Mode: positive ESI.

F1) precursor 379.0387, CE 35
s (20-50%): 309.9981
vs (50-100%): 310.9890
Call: Reads as inorganic or metal-containing ion. A better scan would help confirm this. Confidence 0.78. Retention time: 25.5 min.

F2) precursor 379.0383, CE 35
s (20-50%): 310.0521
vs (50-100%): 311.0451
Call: Reads as inorganic or metal-containing ion. A better scan would help confirm this. Confidence 0.78. Retention time: 25.6 min.

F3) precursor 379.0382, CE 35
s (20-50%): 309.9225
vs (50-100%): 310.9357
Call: Reads as inorganic or metal-containing ion. A better scan would help confirm this. Confidence 0.78. Retention time: 25.6 min.

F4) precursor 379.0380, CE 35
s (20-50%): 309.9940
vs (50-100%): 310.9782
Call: Reads as inorganic or metal-containing ion. A better scan would help confirm this. Confidence 0.78. Retention time: 25.6 min.

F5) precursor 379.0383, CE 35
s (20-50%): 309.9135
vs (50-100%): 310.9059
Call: Reads as inorganic or metal-containing ion. A better scan would help confirm this. Confidence 0.78. Retention time: 25.7 min.

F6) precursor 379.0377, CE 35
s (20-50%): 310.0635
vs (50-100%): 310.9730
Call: Reads as inorganic or metal-containing ion. A better scan would help confirm this. Confidence 0.78. Retention time: 25.7 min.

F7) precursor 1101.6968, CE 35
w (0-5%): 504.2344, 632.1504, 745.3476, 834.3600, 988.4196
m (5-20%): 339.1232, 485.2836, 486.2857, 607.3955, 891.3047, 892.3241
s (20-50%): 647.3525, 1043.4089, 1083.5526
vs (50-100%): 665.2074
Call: Tentatively Aureobasidin A, CCC(C)C1NC(=O)C2CCCN2C(=O)C(Cc2ccccc2)N(C)C(=O)C(Cc2ccccc2)NC(=O)C(C(C)C)N(C)C(=O)C(C(C)CC)OC(=O)C(C(C)(C)O)N(C)C(=O)C(CC(C)C)NC(=O)C(C(C)C)N(C)C1=O or a related isomer (C60H92N8O11, [M+H]+). A better scan would help confirm this. Confidence 0.52. Retention time: 25.7 min.
Possible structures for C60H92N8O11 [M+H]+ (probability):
  Aureobasidin A, CCC(C)C1NC(=O)C2CCCN2C(=O)C(Cc2ccccc2)N(C)C(=O)C(Cc2ccccc2)NC(=O)C(C(C)C)N(C)C(=O)C(C(C)CC)OC(=O)C(C(C)(C)O)N(C)C(=O)C(CC(C)C)NC(=O)C(C(C)C)N(C)C1=O: 52%
  CCC(C)C1OC(=O)C(C(C)(C)O)N(C)C(=O)C(CC(C)C)NC(=O)C(C(C)C)N(C)C(=O)C(CC(C)C)NC(=O)C2CCCN2C(=O)C(Cc2ccccc2)N(C)C(=O)C(Cc2ccccc2)NC(=O)C(C(C)C)N(C)C1=O: 3%
  other: 45%

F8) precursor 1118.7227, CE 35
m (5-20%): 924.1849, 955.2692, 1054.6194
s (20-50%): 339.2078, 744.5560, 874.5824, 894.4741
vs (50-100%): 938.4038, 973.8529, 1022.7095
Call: Best ion formula, uncertain: C60H96N9O11+. Another ion of the same compound would help confirm this. Much of the strong signal is not assigned to this ion. Retention time: 25.9 min.

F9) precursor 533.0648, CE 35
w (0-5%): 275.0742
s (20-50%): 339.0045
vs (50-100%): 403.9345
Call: Reads as inorganic or metal-containing ion. A better scan would help confirm this. Confidence 0.78. Retention time: 26.0 min.

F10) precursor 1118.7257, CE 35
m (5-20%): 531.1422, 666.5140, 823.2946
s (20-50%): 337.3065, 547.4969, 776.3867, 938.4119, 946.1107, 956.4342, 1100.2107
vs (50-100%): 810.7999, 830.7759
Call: Best ion formula, uncertain: C60H96N9O11+. Another ion of the same compound would help confirm this. Much of the strong signal is not assigned to this ion. Retention time: 26.6 min.

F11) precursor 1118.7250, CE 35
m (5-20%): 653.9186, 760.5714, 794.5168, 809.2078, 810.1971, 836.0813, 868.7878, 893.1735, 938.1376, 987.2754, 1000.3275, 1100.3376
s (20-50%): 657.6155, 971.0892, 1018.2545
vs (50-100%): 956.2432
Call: Best ion formula, uncertain: C60H96N9O11+. Another ion of the same compound would help confirm this. Much of the strong signal is not assigned to this ion. Retention time: 26.9 min.

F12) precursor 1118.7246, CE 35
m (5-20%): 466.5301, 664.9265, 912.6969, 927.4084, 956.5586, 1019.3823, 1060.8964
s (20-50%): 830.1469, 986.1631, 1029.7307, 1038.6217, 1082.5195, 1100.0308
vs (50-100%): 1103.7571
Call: Best ion formula, uncertain: C60H96N9O11+. Another ion of the same compound would help confirm this. Much of the strong signal is not assigned to this ion. Retention time: 27.5 min.

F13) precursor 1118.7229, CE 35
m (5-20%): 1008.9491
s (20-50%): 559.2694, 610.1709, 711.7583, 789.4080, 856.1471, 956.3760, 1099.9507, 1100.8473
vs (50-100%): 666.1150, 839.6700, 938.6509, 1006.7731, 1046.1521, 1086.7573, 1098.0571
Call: Best ion formula, uncertain: C60H96N9O11+. Another ion of the same compound would help confirm this. Much of the strong signal is not assigned to this ion. Retention time: 28.1 min.

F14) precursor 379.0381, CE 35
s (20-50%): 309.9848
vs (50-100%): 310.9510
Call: Reads as inorganic or metal-containing ion. A better scan would help confirm this. Confidence 0.78. Retention time: 28.2 min.

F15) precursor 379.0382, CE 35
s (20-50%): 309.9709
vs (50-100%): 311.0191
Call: Reads as inorganic or metal-containing ion. A better scan would help confirm this. Confidence 0.78. Retention time: 28.2 min.

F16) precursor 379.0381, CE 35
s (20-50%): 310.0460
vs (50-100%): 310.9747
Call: Reads as inorganic or metal-containing ion. A better scan would help confirm this. Confidence 0.78. Retention time: 28.2 min.

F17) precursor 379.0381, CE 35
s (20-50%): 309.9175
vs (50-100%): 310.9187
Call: Reads as inorganic or metal-containing ion. A better scan would help confirm this. Confidence 0.78. Retention time: 28.3 min.

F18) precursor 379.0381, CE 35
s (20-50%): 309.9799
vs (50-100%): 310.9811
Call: Reads as inorganic or metal-containing ion. A better scan would help confirm this. Confidence 0.78. Retention time: 28.3 min.

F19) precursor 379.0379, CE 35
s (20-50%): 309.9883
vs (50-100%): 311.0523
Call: Reads as inorganic or metal-containing ion. A better scan would help confirm this. Confidence 0.78. Retention time: 28.4 min.

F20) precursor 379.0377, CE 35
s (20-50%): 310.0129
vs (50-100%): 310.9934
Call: Reads as inorganic or metal-containing ion. A better scan would help confirm this. Confidence 0.78. Retention time: 28.4 min.

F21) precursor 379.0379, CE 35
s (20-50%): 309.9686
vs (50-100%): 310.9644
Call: Reads as inorganic or metal-containing ion. A better scan would help confirm this. Confidence 0.78. Retention time: 28.4 min.

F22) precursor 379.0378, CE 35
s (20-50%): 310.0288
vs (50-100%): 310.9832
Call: Reads as inorganic or metal-containing ion. A better scan would help confirm this. Confidence 0.78. Retention time: 28.5 min.

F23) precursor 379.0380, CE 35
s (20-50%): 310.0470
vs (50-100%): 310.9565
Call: Reads as inorganic or metal-containing ion. A better scan would help confirm this. Confidence 0.78. Retention time: 28.5 min.

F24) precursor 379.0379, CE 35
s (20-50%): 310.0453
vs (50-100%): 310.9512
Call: Reads as inorganic or metal-containing ion. A better scan would help confirm this. Confidence 0.78. Retention time: 28.5 min.

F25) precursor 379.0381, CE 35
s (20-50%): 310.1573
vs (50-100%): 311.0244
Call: Reads as inorganic or metal-containing ion. A better scan would help confirm this. Confidence 0.78. Retention time: 28.7 min.

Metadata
Study organism: Brassica oleracea var. capitata
MS platform: LTQ-FT (Thermo Fisher Scientific)
Run details: organism: Brassica oleracea var. capitata; tissue: leaf; cultivar: Kanpachi
Dataset: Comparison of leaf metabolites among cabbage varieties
